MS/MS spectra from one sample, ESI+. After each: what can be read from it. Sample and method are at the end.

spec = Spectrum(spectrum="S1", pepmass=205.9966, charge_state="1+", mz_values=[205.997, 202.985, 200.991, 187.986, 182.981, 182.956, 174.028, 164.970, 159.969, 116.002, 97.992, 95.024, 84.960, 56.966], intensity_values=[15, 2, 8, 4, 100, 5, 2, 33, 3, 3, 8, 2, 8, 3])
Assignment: Likely inorganic or metal-containing ion. Retention time: 165 s.

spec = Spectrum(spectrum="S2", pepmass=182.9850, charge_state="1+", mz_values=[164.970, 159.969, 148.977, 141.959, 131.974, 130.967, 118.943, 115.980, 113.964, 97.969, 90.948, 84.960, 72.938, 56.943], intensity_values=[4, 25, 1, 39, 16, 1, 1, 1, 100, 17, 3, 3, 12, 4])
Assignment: Likely inorganic or metal-containing ion. Retention time: 166 s.

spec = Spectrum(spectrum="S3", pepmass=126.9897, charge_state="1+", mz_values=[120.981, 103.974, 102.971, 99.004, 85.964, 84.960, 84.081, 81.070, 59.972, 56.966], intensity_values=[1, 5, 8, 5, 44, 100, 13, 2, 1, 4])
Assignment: Likely inorganic or metal-containing ion. Retention time: 166 s.

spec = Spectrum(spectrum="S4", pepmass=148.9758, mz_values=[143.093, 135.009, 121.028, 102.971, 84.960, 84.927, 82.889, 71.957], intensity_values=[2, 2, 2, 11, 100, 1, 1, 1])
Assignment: Likely calcium adduct ion: CaC2H5O5+. Retention time: 166 s.

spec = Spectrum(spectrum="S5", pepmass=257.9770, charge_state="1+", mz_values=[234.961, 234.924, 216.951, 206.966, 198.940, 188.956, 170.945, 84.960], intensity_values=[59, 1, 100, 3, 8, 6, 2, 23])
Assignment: Likely inorganic or metal-containing ion. Retention time: 167 s.

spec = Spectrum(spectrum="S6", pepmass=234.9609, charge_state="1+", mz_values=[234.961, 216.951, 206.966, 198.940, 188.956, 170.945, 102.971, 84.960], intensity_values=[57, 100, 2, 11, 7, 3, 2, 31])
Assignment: Likely inorganic or metal-containing ion. Retention time: 167 s.

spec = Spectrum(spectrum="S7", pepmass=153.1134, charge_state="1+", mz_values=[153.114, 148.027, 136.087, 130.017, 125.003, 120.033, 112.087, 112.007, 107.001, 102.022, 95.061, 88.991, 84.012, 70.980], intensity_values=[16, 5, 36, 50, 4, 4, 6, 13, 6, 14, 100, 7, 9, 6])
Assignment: C7H13N4+; most likely C7H12N4 as [M+H]+. No structure assigned. Retention time: 167 s.
Chance of each structure for C7H12N4 [M+H]+: N'-[2-(1H-imidazol-5-yl)ethyl]ethanimidamide, CC(N)=NCCc1cnc[nH]1, p=0.34; not listed, p=0.66
Annotated peaks: 153.114 = C7H13N4+ (precursor); 136.087 = C7H10N3+ (loss of NH3); 112.087 = C5H10N3+ (loss of C2H3N); 95.061 = C5H7N2+ (loss of C2H6N2)

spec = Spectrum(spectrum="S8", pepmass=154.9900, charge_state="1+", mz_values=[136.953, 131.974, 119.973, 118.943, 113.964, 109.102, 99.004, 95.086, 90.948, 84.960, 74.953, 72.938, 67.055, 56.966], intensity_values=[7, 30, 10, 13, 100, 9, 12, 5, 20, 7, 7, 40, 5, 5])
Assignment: Likely inorganic or metal-containing ion. Retention time: 167 s.

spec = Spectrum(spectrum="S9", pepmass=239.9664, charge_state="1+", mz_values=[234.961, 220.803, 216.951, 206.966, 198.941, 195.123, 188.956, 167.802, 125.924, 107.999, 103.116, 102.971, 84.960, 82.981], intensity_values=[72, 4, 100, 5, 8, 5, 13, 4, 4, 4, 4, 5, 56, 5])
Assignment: Likely inorganic or metal-containing ion. Retention time: 168 s.

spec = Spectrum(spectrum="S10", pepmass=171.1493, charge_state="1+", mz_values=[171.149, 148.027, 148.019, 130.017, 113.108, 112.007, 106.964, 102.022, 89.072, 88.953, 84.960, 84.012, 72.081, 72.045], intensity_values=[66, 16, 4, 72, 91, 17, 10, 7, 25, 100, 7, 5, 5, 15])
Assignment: The ion is C9H19N2O+. This scan alone may not settle the call. Some main peaks are unassigned, so the spectrum may be mixed. Retention time: 168 s.

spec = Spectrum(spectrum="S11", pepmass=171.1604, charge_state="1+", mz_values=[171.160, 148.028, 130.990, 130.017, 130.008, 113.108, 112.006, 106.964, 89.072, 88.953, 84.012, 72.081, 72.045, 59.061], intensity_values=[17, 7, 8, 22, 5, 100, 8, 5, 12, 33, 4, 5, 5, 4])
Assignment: C8H19N4+; most likely C8H18N4 as [M+H]+. No structure assigned. Retention time: 172 s.
Annotated peaks: 171.160 = C8H19N4+ (precursor); 113.108 = C6H13N2+ (loss of C2H6N2); 72.081 = C4H10N+ (loss of C4H9N3); 59.061 = C2H7N2+ (loss of C6H12N2)

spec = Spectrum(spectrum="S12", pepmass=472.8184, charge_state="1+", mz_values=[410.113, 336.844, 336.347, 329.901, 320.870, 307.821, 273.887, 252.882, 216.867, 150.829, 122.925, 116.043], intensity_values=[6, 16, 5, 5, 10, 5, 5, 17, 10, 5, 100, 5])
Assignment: Likely inorganic or metal-containing ion. Retention time: 173 s.

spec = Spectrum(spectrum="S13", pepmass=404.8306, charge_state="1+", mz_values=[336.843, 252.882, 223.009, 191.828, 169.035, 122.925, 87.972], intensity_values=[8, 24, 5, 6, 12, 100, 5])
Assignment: Likely inorganic or metal-containing ion. Retention time: 173 s.

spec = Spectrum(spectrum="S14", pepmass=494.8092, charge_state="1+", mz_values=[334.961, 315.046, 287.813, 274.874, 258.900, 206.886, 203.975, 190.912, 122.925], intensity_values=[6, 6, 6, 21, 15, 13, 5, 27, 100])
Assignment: Likely inorganic or metal-containing ion. Retention time: 173 s.

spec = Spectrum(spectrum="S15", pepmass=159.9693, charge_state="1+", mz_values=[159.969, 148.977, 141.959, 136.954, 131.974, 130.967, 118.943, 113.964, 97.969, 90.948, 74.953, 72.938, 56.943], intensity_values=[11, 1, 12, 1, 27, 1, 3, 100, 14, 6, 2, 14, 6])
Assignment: Likely inorganic or metal-containing ion. Retention time: 173 s.

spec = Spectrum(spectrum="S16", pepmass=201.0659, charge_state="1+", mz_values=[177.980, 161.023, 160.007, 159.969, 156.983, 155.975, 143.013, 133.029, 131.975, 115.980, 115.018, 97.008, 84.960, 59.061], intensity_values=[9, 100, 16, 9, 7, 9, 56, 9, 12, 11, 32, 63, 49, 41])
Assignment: Likely calcium adduct ion: CaC5H13N4O2+. Retention time: 174 s.

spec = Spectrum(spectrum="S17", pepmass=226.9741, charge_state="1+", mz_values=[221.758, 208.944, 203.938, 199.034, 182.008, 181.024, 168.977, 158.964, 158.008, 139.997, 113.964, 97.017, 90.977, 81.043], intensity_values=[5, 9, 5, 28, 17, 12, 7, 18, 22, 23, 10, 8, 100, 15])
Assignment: Likely inorganic or metal-containing ion. This scan alone may not settle the call. Retention time: 174 s.

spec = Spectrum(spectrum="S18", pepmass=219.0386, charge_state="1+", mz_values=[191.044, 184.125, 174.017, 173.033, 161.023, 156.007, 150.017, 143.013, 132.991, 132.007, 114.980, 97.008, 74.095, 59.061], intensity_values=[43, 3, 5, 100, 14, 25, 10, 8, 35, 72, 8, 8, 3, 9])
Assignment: Losses from the precursor: CO to 191.044, CH2O2 to 173.033. Fragments with one fitting formula: 59.061 C2H7N2+. No confident formula. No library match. Retention time: 175 s.

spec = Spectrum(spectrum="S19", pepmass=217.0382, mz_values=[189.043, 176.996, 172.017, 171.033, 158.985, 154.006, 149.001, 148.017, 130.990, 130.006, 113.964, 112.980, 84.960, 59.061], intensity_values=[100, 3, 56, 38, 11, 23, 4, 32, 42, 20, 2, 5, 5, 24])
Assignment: Losses from the precursor: CO to 189.043, CH3NO to 172.017, CH2O2 to 171.033. Fragments with one fitting formula: 59.061 C2H7N2+. No confident formula. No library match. Retention time: 175 s.

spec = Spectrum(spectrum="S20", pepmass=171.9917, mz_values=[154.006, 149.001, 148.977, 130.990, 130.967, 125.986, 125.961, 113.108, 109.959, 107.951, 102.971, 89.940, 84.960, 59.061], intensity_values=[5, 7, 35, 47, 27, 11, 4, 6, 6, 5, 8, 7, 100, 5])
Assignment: Likely inorganic or metal-containing ion. Retention time: 177 s.

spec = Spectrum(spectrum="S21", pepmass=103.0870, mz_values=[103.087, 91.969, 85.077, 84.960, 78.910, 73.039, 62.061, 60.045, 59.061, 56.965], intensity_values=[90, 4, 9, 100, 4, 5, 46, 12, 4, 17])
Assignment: Tentative composition C4H11N2O+. Retention time: 177 s.

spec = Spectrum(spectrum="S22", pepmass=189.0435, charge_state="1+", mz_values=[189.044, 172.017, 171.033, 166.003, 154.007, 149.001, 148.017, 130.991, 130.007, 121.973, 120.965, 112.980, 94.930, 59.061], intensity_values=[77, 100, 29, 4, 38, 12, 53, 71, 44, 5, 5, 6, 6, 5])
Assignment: Losses from the precursor: NH3 to 172.017, H2O to 171.033, H2O + NH3 to 154.007. Fragments with one fitting formula: 59.061 C2H7N2+. No confident formula. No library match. Retention time: 178 s.

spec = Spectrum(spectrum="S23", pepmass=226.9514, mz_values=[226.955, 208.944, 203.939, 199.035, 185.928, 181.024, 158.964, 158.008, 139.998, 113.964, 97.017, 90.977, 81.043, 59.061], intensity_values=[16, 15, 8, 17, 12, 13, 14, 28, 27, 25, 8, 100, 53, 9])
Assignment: Likely salt cluster ion: C3HO4F3Na3+. This scan alone may not settle the call. Retention time: 178 s.

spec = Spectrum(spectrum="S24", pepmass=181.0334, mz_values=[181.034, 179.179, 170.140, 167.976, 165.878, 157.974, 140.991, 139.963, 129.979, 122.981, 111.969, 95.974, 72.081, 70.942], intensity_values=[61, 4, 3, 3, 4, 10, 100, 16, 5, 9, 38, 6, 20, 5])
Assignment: Likely inorganic or metal-containing ion. Retention time: 179 s.

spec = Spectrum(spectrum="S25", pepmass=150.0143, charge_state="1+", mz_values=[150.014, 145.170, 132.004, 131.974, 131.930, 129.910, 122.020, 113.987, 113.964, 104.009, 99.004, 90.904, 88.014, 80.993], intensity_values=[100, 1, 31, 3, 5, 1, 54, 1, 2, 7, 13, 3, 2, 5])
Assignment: Losses from the precursor: H2O to 132.004, CO to 122.020, CH2O2 to 104.009. No confident formula. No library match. Retention time: 181 s.

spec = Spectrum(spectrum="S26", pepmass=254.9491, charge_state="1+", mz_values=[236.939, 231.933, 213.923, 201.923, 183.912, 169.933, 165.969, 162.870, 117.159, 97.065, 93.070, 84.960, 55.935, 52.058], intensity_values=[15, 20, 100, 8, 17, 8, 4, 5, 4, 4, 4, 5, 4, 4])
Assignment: Likely inorganic or metal-containing ion. Retention time: 182 s.

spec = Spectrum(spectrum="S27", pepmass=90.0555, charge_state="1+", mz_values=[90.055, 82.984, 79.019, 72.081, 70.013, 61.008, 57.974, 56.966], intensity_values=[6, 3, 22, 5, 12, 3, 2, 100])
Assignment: Tentative composition C3H8NO2+. Some main peaks are unassigned, so the spectrum may be mixed. Retention time: 182 s.

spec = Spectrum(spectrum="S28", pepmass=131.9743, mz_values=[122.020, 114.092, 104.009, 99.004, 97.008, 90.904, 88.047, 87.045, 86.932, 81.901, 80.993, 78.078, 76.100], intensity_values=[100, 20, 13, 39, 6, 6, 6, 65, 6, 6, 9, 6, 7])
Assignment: No confident formula. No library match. Retention time: 183 s.

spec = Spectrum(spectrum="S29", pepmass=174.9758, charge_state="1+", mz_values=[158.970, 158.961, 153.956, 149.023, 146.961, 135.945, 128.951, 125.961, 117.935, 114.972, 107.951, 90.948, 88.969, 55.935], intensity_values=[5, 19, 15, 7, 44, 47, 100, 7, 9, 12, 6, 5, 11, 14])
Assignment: Likely inorganic or metal-containing ion. Retention time: 183 s.

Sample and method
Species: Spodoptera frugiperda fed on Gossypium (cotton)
Mass spectrometer: Q Exactive
Preparation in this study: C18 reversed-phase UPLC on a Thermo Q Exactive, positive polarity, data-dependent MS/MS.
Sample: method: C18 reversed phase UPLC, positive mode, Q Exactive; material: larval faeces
Study: Massive Cotton pos gutcontent faeces
Repository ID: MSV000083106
